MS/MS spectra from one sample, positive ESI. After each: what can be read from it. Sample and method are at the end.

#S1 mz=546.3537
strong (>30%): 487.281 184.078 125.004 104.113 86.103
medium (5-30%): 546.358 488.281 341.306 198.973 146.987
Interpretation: Precursor loses C3H9N to 487.281. Best ion formula, uncertain: C26H54NNaO7P+. Observed at 196 s.

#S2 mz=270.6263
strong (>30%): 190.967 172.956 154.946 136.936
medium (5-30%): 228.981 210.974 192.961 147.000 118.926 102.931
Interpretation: Likely inorganic or metal-containing ion. Observed at 174 s.

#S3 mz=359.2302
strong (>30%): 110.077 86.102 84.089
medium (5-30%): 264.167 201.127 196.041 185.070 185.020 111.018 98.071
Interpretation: No formula scored well. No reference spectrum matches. Observed at 140 s.

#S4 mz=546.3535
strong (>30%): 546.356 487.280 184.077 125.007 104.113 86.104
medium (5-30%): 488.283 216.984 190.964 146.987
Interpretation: Precursor loses C3H9N to 487.280. Best ion formula, uncertain: C26H54NNaO7P+. Much of the strong signal is not assigned to this ion. Observed at 197 s.

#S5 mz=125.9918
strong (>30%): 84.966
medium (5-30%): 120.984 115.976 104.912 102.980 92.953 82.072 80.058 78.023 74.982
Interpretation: Likely inorganic or metal-containing ion. This scan alone may not settle the call. Observed at 200 s.

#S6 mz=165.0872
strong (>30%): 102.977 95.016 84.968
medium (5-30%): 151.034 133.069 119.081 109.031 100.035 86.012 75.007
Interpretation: No formula scored well. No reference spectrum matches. Observed at 155 s.

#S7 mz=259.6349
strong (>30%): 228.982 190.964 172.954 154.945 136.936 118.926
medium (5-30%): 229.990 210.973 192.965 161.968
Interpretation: Likely inorganic or metal-containing ion. Observed at 193 s.

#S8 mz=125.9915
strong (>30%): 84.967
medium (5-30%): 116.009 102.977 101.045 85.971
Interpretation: Likely inorganic or metal-containing ion. This scan alone may not settle the call. Observed at 144 s.

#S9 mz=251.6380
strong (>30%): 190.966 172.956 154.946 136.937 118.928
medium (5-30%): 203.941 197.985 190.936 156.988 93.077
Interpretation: Likely inorganic or metal-containing ion. Observed at 190 s.

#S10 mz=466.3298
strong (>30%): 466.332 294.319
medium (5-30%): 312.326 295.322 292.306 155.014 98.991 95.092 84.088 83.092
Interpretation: Likely the lipid LPE O-18:1 (C23H48NO6P, [M+H]+). Observed at 201 s.

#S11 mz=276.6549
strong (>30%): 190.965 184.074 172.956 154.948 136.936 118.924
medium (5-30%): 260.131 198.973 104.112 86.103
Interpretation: Likely inorganic or metal-containing ion. Observed at 181 s.

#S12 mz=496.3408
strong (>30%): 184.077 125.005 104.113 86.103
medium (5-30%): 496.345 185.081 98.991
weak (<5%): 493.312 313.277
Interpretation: Composition C24H51NO7P+; not identified further. This scan alone may not settle the call. Much of the strong signal is not assigned to this ion. Observed at 186 s.

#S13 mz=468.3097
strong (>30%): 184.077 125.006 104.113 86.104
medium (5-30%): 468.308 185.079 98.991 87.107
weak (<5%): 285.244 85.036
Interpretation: Best ion formula, uncertain: C22H47NO7P+. Much of the strong signal is not assigned to this ion. Observed at 168 s.

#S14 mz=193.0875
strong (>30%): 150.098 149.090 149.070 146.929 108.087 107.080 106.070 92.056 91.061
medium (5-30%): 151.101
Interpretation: No formula scored well. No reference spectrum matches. Observed at 145 s.

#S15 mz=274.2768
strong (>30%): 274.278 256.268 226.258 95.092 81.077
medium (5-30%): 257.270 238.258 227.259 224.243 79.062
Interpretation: Precursor loses H2O to 256.268. No formula scored well. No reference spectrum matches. Observed at 160 s.

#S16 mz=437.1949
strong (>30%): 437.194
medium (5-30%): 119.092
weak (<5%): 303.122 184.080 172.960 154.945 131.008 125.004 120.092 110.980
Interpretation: Best ion formula, uncertain: C24H30NaO6+. Another ion of the same compound would help confirm this. Observed at 172 s.

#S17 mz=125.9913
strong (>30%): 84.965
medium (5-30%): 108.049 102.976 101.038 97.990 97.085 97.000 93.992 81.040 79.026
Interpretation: Likely inorganic or metal-containing ion. This scan alone may not settle the call. Observed at 143 s.

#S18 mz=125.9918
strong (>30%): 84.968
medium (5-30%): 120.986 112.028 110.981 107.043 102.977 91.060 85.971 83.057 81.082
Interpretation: Likely inorganic or metal-containing ion. This scan alone may not settle the call. Observed at 141 s.

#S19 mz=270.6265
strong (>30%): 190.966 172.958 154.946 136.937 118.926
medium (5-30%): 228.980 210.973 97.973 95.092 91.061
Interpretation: Likely inorganic or metal-containing ion. Observed at 173 s.

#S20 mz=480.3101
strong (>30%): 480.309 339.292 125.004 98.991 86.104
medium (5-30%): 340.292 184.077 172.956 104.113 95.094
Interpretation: Precursor loses C2H8NO4P to 339.292. Best ion formula, uncertain: C23H47NO7P+. Observed at 190 s.

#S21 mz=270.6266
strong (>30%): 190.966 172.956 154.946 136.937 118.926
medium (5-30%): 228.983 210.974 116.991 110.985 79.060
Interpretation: Likely inorganic or metal-containing ion. Observed at 176 s.

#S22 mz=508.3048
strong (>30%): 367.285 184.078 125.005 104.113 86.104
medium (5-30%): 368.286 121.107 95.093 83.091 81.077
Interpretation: Precursor loses C2H8NO4P to 367.285. Composition C24H47NO8P+; not identified further. Much of the strong signal is not assigned to this ion. Observed at 192 s.

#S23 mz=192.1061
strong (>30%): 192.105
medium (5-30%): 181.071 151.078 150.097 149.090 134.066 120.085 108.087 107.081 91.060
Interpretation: No formula scored well. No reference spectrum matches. Observed at 143 s.

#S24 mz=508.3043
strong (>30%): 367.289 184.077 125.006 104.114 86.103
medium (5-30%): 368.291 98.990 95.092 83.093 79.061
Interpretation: Precursor loses C2H8NO4P to 367.289. Composition C24H47NO8P+; not identified further. Much of the strong signal is not assigned to this ion. Observed at 190 s.

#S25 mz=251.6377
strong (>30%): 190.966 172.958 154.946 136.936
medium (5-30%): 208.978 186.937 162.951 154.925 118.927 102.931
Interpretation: Likely inorganic or metal-containing ion. Observed at 188 s.

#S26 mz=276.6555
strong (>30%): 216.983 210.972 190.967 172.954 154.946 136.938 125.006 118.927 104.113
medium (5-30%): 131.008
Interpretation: Likely inorganic or metal-containing ion. Observed at 180 s.

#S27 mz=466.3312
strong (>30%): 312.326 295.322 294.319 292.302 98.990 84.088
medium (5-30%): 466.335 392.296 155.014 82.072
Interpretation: Composition C23H49NO6P+; not identified further. This scan alone may not settle the call. Observed at 199 s.

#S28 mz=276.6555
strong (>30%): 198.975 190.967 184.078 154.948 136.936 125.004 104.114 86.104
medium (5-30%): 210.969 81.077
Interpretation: Likely inorganic or metal-containing ion. This scan alone may not settle the call. Observed at 179 s.

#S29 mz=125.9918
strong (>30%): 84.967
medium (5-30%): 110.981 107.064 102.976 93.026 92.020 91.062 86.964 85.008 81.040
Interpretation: Likely inorganic or metal-containing ion. This scan alone may not settle the call. Observed at 142 s.

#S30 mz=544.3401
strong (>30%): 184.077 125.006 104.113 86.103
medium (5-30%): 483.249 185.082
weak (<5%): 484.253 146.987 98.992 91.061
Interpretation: Tentatively the lipid LPC 20:4 (C28H50NO7P, [M+H]+). Much of the strong signal is not assigned to this ion. Observed at 177 s.

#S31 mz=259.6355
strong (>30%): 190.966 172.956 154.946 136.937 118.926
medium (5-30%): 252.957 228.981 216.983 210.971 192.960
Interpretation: Likely inorganic or metal-containing ion. Observed at 184 s.

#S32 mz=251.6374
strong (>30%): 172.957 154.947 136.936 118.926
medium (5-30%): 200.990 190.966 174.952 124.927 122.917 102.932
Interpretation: Likely inorganic or metal-containing ion. Observed at 189 s.

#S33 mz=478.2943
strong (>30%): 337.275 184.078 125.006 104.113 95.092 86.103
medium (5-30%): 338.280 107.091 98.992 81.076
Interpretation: Precursor loses C2H8NO4P to 337.275. Composition C23H45NO7P+; not identified further. This scan alone may not settle the call. Much of the strong signal is not assigned to this ion. Observed at 173 s.

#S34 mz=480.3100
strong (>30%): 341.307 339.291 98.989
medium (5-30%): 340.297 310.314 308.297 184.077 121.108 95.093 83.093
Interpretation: Precursor loses C2H8NO4P to 339.291. Best ion formula, uncertain: C23H47NO7P+. Observed at 191 s.

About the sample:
Organism or sample type: Mus musculus
Mass spectrometer: impact
This injection: time: 8 weeks post-infection; extract: organic (dichloromethane:methanol 3:1); material: ear tissue, lesion site or matched center; treatment: uninfected control
Data set: Leishmania major ear infection Apr 2017
